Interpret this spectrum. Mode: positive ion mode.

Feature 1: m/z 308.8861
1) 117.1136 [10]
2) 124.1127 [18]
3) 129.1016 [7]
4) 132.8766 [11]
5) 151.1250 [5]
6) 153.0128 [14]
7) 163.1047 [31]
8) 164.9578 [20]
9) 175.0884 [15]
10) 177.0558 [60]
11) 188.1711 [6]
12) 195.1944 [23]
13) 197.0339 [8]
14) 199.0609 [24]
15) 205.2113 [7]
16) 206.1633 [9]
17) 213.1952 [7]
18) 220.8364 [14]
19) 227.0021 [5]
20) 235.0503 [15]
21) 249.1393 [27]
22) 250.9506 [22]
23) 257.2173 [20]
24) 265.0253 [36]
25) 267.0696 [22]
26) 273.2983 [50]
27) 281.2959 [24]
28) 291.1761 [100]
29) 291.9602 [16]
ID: No confident match or formula. Retention 52 s.

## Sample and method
Sample origin: Homo sapiens
Acquired on: LTQ Orbitrap Velos
Study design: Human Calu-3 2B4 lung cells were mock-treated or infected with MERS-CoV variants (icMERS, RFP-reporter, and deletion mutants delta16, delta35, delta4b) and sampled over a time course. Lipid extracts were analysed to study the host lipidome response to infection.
Treatment: icMERS-CoV infection
Material: Calu-3 2B4 cells
Method: lipidomics, positive mode
Time: 0 hours
Title: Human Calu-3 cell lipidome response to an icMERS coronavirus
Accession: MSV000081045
